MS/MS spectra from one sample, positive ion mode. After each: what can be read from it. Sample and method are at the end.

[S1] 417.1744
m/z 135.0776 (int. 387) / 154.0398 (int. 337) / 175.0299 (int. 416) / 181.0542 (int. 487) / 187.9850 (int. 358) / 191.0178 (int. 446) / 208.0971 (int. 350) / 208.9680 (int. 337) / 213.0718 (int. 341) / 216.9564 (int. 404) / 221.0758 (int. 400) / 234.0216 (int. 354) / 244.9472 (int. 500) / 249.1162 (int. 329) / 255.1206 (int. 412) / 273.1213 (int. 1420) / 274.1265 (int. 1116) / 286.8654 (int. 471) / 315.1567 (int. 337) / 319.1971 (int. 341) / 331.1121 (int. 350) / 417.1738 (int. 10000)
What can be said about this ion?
Losses from the precursor: H3PO4 to 319.1971, C6H10O5 to 255.1206. Observed at 1.0 min.

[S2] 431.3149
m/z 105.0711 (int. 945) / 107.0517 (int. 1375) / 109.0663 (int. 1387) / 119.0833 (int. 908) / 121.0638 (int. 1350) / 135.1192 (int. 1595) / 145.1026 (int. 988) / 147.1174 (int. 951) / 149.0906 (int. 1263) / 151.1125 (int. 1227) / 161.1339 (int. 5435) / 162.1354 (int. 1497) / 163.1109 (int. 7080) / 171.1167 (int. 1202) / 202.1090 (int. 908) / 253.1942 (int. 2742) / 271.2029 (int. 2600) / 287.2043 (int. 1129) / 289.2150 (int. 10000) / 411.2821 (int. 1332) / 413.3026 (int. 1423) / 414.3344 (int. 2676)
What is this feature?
Losses from the precursor: H2O to 413.3026. Fragments with one fitting formula: 171.1167 C13H15+, 151.1125 C10H15O+, 147.1174 C11H15+, 105.0711 C8H9+. Observed at 3.7 min.

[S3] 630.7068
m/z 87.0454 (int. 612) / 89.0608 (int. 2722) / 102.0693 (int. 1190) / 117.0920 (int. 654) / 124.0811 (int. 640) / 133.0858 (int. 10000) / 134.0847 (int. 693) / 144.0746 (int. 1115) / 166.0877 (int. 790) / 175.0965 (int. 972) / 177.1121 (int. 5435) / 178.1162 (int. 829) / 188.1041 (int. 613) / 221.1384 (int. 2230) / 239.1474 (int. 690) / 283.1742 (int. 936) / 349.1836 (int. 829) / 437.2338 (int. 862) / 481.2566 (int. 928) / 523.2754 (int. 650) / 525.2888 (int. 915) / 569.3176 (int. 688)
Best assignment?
Fragments with one fitting formula: 117.0920 C6H13O2+, 89.0608 C4H9O2+. Often a marker: 89.0608 (polyethylene glycol unit); isomers are possible. Observed at 3.5 min.

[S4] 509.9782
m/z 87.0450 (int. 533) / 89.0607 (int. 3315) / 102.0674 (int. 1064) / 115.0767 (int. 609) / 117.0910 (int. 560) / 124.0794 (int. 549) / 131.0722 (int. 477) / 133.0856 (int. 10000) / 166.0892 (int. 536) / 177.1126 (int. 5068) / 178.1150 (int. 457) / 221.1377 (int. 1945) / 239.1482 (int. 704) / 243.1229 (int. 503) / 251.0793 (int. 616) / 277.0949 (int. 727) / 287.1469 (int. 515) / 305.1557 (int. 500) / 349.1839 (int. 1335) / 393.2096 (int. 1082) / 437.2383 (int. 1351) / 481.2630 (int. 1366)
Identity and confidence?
Fragments with one fitting formula: 89.0607 C4H9O2+, 87.0450 C4H7O2+. Often a marker: 89.0607 (polyethylene glycol unit); isomers are possible. Observed at 3.2 min.

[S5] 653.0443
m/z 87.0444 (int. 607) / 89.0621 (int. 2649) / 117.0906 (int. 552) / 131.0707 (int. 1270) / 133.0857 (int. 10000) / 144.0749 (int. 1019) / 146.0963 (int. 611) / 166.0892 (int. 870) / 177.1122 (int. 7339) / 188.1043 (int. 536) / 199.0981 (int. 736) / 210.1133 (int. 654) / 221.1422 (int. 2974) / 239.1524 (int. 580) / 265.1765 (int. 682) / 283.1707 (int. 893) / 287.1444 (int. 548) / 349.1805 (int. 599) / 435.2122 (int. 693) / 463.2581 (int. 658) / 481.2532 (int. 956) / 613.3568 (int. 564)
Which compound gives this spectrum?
Fragments with one fitting formula: 146.0963 C10H12N+, 87.0444 C4H7O2+. Observed at 3.5 min.

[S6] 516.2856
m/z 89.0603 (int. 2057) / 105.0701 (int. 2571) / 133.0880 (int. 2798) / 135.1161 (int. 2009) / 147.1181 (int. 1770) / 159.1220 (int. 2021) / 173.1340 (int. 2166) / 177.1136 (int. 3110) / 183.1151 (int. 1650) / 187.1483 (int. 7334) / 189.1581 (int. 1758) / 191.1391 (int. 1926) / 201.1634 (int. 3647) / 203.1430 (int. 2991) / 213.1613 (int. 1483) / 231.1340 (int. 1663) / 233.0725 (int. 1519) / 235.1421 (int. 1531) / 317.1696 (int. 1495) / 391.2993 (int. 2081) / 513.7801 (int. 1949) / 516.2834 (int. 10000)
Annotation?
Fragments with one fitting formula: 105.0701 C8H9+, 89.0603 C4H9O2+. Often a marker: 89.0603 (polyethylene glycol unit); isomers are possible. Observed at 2.5 min.

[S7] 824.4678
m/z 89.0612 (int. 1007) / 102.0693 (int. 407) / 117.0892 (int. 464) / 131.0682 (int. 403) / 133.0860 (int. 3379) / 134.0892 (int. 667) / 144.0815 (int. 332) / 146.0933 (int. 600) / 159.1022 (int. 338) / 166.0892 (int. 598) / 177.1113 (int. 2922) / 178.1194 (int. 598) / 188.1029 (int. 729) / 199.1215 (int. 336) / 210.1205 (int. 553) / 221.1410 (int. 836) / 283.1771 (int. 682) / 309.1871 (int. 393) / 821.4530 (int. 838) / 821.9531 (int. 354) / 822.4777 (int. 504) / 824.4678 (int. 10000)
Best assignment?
Fragments with one fitting formula: 159.1022 C8H15O3+, 144.0815 C10H10N+. Observed at 3.3 min.

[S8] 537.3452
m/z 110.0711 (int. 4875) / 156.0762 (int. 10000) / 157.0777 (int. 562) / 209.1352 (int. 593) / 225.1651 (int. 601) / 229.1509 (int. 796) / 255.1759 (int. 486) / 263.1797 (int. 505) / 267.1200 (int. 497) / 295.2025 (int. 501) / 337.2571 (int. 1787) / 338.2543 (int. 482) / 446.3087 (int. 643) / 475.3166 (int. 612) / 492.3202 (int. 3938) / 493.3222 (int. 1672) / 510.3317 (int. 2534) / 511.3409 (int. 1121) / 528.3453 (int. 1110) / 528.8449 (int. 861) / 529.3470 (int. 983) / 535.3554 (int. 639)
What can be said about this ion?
Losses from the precursor: HCN to 510.3317, CH3NO to 492.3202. Observed at 4.5 min.

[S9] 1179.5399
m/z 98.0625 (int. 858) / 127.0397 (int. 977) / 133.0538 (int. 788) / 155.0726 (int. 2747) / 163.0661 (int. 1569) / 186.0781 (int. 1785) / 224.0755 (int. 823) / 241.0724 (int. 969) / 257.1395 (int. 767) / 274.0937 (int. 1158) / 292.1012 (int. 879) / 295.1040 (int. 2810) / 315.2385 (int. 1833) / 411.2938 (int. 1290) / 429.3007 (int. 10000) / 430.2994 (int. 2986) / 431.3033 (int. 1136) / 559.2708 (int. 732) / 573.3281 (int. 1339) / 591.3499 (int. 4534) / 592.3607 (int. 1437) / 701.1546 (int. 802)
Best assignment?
Ion formula probably C55H87O27+. A better scan would help confirm this. Some main peaks are unassigned, so the spectrum may be mixed. Observed at 4.5 min.

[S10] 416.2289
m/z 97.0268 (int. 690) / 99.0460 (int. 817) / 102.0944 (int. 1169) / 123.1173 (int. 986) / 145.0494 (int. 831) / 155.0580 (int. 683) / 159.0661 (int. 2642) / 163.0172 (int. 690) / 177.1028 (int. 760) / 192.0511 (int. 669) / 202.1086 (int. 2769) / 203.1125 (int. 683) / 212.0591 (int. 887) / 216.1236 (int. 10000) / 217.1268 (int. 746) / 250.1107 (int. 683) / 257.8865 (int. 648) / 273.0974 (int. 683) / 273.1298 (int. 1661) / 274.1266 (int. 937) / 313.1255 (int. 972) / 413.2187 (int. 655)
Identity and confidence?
Likely formula C20H33NO8 ([M+H]+, ion C20H34NO8+). A better scan would help confirm this. Estimated probability 0.90. Observed at 0.8 min.
Peak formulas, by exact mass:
- 123.1173: C9H15+
- 145.0494: C6H9O4+
- 159.0661: C7H11O4+
- 192.0511: C6H10NO6+
- 202.1086: C9H16NO4+
- 216.1236: C10H18NO4+
- 273.0974: C12H17O7+
- 274.1266: C12H20NO6+
Possible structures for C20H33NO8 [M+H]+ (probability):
- COC(=O)CCC(=O)OCCN1C(C)(C)CC(OC(=O)CCC(=O)O)CC1(C)C (in silico) 14%
- not listed 86%

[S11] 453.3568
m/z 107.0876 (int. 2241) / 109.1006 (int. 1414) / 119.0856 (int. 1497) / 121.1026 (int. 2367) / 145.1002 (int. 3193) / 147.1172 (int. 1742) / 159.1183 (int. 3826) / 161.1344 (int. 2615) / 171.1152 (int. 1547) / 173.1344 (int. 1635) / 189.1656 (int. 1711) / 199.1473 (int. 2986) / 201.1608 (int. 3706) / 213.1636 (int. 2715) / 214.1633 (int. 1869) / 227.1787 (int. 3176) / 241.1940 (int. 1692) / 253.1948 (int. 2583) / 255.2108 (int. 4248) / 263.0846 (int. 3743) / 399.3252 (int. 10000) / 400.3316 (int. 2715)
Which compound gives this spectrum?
Losses from the precursor: 3 H2O to 399.3252. Fragments with one fitting formula: 147.1172 C11H15+, 119.0856 C9H11+. Observed at 4.9 min.

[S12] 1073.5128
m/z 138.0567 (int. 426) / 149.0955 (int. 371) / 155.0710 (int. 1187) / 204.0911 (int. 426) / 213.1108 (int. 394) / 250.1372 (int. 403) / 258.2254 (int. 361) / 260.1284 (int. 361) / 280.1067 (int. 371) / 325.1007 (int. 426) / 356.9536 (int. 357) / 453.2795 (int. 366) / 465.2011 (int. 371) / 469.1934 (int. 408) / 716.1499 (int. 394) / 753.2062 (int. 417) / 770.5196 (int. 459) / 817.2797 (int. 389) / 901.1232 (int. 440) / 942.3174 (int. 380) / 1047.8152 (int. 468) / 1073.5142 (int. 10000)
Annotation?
Tentatively Gitonin, CC1CCC2(OC1)OC1CC3C4CCC5CC(OC6OC(CO)C(OC7OC(CO)C(O)C(OC8OCC(O)C(O)C8O)C7OC7OC(CO)C(O)C(O)C7O)C(O)C6O)C(O)CC5(C)C4CCC3(C)C1C2C or a related isomer (C50H82O23, [M+Na]+). Likely class: Steroids and steroid derivatives. This ion alone may not settle the call. Estimated probability 0.52. Observed at 5.2 min.
Peak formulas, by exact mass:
- 149.0955: C10H13O+
- 155.0710: C8H11O3+
- 250.1372: C18H18O+•
- 280.1067: C16H17NaO3+•
- 356.9536: C6H6NaO16+
- 817.2797: C34H50NaO21+
- 1073.5142: precursor

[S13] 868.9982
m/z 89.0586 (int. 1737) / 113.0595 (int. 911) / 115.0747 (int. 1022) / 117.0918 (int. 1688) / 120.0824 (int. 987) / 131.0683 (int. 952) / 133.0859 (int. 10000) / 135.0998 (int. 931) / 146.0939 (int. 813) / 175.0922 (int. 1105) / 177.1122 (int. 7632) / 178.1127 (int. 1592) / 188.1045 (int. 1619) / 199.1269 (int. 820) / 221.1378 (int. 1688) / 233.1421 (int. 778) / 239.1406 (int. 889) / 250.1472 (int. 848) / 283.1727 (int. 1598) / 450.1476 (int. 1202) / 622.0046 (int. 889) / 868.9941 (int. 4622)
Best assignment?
Fragments with one fitting formula: 117.0918 C6H13O2+, 89.0586 C4H9O2+. Often a marker: 89.0586 (polyethylene glycol unit); isomers are possible. Observed at 3.4 min.

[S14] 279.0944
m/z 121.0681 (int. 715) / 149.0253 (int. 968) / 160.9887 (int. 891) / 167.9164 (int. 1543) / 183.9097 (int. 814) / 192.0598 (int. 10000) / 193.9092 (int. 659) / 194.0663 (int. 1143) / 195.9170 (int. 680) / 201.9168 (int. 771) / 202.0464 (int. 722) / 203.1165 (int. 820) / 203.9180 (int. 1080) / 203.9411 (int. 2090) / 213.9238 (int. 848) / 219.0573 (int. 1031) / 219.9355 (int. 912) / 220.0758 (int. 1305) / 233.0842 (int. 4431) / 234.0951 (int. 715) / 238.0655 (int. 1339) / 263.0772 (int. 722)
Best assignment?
Ion formula probably C18H16OP+. The call may need more than this one scan. Some main peaks are unassigned, so the spectrum may be mixed. Observed at 0.9 min.

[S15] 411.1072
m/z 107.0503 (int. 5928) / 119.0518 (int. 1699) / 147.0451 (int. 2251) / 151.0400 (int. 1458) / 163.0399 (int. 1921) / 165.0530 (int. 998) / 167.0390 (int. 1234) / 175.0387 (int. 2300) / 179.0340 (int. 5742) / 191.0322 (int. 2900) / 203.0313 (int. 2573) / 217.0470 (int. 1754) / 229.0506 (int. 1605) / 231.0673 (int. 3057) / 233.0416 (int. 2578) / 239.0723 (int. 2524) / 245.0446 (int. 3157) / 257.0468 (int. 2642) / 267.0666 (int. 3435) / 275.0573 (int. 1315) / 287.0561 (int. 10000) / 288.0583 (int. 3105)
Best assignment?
Likely formula C22H18O8 ([M+H]+, ion C22H19O8+). Estimated probability 0.73. Observed at 0.8 min.
Peak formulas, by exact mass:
- 107.0503: C7H7O+
- 147.0451: C9H7O2+
- 151.0400: C8H7O3+
- 163.0399: C9H7O3+
- 175.0387: C10H7O3+
- 179.0340: C9H7O4+
- 229.0506: C13H9O4+
- 245.0446: C13H9O5+
- 267.0666: C16H11O4+
- 287.0561: C15H11O6+

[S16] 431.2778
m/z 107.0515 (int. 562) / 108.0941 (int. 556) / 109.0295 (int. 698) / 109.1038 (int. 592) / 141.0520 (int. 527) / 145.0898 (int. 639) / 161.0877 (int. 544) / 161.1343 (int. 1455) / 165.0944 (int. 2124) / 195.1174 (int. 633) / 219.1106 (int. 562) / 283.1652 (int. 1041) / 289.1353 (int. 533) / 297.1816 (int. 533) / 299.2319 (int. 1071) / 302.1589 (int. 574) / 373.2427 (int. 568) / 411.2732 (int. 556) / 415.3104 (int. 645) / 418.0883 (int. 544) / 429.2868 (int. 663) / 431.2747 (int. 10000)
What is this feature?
Losses from the precursor: C5H8O4 to 299.2319. Fragments with one fitting formula: 109.0295 C6H5O2+. Observed at 4.7 min.

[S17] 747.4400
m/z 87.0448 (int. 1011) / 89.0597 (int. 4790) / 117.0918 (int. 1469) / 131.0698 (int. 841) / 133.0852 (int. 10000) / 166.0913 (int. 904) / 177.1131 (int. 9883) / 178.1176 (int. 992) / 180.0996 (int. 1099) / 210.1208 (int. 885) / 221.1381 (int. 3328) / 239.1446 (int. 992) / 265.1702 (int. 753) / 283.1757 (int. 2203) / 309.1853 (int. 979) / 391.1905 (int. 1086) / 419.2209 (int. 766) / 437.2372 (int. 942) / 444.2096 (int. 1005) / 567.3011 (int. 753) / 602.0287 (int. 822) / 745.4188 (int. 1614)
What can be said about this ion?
Fragments with one fitting formula: 117.0918 C6H13O2+, 89.0597 C4H9O2+, 87.0448 C4H7O2+. Often a marker: 89.0597 (polyethylene glycol unit); isomers are possible. Observed at 3.2 min.

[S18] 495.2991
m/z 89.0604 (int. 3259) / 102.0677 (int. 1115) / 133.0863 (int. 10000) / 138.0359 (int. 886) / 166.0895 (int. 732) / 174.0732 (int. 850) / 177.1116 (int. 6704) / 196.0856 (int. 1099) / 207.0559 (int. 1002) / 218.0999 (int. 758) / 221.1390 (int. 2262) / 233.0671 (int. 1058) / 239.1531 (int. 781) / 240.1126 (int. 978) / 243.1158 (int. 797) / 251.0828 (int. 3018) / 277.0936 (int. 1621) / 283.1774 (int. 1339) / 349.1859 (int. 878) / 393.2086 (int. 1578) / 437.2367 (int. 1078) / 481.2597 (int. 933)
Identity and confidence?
Ion formula probably C28H39N4O4+. The call may need more than this one scan. Estimated probability 0.54. Observed at 3.1 min.
Peak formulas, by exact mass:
- 196.0856: C12H10N3+
- 207.0559: C13H7N2O+
- 233.0671: C10H9N4O3+
- 239.1531: C16H19N2+
- 240.1126: C14H14N3O+
- 243.1158: C19H15+
- 251.0828: C15H11N2O2+
- 277.0936: C12H13N4O4+
- 283.1774: C13H23N4O3+
- 349.1859: C17H25N4O4+

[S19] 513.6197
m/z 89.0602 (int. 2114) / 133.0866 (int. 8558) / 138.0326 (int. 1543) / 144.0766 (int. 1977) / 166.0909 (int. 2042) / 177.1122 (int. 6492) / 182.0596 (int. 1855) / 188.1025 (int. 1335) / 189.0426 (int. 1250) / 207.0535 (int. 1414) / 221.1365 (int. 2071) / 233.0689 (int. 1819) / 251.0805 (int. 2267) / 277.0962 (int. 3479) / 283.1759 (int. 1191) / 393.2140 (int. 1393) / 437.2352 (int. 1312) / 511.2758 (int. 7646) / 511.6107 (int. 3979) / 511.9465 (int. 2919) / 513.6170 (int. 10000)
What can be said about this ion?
Fragments with one fitting formula: 133.0866 C6H13O3+, 89.0602 C4H9O2+. Often a marker: 133.0866 (polyethylene glycol unit), 89.0602 (polyethylene glycol unit); isomers are possible. Observed at 3.2 min.

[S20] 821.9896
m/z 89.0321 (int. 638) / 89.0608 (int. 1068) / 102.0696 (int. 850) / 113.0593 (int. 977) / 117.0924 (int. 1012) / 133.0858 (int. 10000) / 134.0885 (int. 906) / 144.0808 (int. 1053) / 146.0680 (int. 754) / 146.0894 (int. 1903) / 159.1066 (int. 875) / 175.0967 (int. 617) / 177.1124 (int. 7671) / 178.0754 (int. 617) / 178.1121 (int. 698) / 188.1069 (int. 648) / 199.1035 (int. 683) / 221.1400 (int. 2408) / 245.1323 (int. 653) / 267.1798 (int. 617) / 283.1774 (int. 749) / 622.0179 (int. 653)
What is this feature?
Fragments with one fitting formula: 144.0808 C10H10N+, 89.0608 C4H9O2+. Observed at 3.3 min.

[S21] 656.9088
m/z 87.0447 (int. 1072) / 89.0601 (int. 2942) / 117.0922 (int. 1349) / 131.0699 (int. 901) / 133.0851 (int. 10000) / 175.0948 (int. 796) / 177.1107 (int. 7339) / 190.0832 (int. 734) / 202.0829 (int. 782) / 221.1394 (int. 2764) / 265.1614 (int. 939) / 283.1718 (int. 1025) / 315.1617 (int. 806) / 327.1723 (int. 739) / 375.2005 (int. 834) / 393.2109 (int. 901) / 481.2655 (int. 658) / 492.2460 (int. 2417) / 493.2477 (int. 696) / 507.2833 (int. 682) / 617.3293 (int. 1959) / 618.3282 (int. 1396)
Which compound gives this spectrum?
Fragments with one fitting formula: 117.0922 C6H13O2+, 89.0601 C4H9O2+, 87.0447 C4H7O2+. Often a marker: 89.0601 (polyethylene glycol unit); isomers are possible. Observed at 3.0 min.

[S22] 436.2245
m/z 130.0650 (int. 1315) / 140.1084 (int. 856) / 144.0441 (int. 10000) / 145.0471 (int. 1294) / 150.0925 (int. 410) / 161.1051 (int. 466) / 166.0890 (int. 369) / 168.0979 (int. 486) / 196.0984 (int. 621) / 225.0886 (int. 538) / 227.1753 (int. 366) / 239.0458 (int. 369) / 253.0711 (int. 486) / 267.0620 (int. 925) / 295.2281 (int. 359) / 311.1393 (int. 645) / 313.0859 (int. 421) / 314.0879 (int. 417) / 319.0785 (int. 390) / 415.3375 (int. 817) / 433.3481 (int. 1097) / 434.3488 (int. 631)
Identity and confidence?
Ion formula probably C25H30N3O4+. Estimated probability 0.66. Observed at 3.7 min.
Peak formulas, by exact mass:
- 130.0650: C9H8N+
- 144.0441: C9H6NO+
- 150.0925: C9H12NO+
- 168.0979: C4H14N3O4+
- 196.0984: C10H14NO3+
- 225.0886: C10H13N2O4+
- 311.1393: C18H19N2O3+

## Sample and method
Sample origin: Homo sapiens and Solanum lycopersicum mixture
MS platform: maXis
Material: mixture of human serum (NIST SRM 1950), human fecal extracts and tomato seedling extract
Extract: 70/30 methanol/water, SPE Oasis HLB
Serum percent: 25
Study: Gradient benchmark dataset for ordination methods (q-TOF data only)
